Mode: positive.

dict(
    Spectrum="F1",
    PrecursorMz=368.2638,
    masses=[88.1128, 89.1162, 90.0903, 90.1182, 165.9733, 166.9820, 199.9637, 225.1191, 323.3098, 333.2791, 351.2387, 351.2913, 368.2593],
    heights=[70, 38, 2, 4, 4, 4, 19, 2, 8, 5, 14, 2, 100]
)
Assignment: Mass differences fit NH3 to 351.2387. By mass alone: 88.1128 C5H14N+. Eluted at 4.3 min.

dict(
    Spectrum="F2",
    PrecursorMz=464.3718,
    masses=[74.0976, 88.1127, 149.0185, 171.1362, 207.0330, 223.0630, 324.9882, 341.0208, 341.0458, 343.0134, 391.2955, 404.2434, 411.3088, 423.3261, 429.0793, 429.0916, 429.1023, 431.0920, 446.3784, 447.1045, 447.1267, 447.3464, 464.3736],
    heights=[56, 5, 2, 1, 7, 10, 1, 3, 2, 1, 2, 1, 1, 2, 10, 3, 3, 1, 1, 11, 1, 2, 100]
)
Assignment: Likely siloxane background ion. This scan alone may not settle the call. (p = 0.93). Eluted at 3.4 min.

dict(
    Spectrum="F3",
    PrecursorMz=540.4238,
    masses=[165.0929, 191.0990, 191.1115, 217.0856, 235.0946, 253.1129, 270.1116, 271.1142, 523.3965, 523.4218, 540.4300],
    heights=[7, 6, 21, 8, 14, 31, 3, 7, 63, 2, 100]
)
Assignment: Ion formula probably C31H58NO6+. (p = 0.69). Eluted at 3.4 min.
Fragment ions: 217.0856: C13H13O3+; 235.0946: C13H15O4+; 523.3965: C31H55O6+ loss of NH3; 540.4300: precursor

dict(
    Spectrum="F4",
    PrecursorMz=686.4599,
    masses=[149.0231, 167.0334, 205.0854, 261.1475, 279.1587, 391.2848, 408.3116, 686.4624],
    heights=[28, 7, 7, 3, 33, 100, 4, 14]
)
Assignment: Ion formula probably C40H64NO8+. This ion alone may not settle the call. (p = 0.68). Eluted at 5.2 min.
Fragment ions: 149.0231: C8H5O3+; 167.0334: C8H7O4+; 205.0854: C12H13O3+; 279.1587: C16H23O4+; 391.2848: C24H39O4+; 686.4624: precursor

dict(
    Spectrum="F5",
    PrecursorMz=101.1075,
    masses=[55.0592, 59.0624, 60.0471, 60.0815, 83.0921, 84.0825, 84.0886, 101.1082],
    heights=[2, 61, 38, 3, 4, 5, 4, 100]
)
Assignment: Ion C5H13N2+, likely [M+H]+ of C5H12N2; structure open. Eluted at 5.0 min.

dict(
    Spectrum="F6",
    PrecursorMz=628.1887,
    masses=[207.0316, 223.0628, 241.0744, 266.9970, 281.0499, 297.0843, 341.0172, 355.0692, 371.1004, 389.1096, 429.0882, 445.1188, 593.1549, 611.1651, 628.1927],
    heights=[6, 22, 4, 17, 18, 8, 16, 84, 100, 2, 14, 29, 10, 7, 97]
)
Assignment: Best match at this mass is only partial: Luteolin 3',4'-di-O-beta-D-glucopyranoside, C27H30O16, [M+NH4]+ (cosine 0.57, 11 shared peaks). Eluted at 3.8 min.

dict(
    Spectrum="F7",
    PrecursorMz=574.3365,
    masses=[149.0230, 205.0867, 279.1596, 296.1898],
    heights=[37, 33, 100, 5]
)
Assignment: Ion formula probably C32H48NO8+. This ion alone may not settle the call. (p = 0.78). Eluted at 3.2 min.
Fragment ions: 149.0230: C8H5O3+; 205.0867: C12H13O3+; 279.1596: C16H23O4+

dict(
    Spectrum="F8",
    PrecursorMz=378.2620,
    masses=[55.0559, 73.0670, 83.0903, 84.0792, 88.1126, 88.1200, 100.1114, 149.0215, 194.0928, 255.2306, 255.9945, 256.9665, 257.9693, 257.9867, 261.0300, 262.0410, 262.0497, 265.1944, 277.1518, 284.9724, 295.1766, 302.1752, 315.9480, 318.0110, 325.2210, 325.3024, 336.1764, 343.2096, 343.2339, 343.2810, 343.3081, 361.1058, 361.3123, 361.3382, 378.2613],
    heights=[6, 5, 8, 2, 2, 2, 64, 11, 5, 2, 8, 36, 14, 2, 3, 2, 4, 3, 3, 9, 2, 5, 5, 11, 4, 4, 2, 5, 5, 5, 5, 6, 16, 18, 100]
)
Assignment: Ion formula probably C22H36NO4+. Eluted at 5.2 min.

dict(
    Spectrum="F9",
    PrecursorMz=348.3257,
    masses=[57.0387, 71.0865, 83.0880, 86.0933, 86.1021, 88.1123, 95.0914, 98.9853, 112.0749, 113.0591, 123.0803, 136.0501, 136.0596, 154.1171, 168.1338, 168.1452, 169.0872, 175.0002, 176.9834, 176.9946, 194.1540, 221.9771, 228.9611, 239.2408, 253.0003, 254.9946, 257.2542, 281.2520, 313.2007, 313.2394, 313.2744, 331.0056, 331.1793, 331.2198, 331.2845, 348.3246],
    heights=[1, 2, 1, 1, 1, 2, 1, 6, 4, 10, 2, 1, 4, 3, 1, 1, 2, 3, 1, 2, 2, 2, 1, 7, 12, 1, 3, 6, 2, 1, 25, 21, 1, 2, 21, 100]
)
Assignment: Ion formula probably C23H42NO+. Eluted at 4.1 min.

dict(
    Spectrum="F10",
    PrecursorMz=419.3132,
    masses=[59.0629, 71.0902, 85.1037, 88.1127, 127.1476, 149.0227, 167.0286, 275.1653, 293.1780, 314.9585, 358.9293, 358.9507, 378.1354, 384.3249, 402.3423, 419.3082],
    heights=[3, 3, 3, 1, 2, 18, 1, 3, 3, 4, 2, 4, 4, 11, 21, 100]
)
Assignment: By mass alone: 127.1476 C9H19+, 88.1127 C5H14N+. Eluted at 3.7 min.

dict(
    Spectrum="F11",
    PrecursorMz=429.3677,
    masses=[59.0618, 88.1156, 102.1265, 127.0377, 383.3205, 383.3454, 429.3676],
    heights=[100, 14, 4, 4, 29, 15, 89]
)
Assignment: The ion is C24H49N2O4+. This ion alone may not settle the call. Eluted at 3.4 min.

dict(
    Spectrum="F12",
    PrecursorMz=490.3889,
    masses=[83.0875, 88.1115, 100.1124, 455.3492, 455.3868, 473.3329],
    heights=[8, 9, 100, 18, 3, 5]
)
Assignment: Formula candidates: C30H52NO4+ (score 0.72, explains 72%). If right, neutral C30H51NO4, [M+H]+. If C30H52NO4+: peaks explained: 455.3492 C30H47O3+, 100.1124 C6H14N+, 88.1115 C5H14N+. Eluted at 4.7 min.

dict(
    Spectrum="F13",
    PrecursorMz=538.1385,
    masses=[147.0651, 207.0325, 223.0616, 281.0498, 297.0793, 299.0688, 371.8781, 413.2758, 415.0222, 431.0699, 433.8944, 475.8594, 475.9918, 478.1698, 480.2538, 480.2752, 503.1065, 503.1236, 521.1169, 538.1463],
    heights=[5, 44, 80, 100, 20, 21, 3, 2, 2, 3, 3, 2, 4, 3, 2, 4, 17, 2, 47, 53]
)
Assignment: Likely siloxane background ion. (p = 0.95). Eluted at 4.4 min.

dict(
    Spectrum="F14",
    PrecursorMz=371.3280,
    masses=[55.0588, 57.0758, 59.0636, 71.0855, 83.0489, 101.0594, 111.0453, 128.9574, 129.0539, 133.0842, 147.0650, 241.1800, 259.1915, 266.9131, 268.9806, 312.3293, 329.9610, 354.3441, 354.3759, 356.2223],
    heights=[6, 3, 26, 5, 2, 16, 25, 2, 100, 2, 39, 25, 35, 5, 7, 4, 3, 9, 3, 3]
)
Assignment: By mass alone: 111.0453 C6H7O2+, 71.0855 C5H11+. Eluted at 4.1 min.

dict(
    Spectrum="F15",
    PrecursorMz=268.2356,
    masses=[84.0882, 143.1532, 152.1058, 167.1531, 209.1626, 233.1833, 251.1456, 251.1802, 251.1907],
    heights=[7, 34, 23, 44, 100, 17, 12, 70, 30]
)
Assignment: Mass differences fit C3H9N to 209.1626. By mass alone: 143.1532 C8H19N2+. Eluted at 3.4 min.

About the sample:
Study design: Lipidomics of HuH-7_Lok liver cells with stable overexpression of NAFLD-associated genes (TM6SF2 wild type and E167K variant) or antisense knockdown, grown in delipidated serum medium and loaded with oleic acid. The design compares variant and wild-type overexpression with vector controls, and knockdown with scrambled controls.
Material: lipid standards
Method: positive mode QTOF
Run type: standard
Study: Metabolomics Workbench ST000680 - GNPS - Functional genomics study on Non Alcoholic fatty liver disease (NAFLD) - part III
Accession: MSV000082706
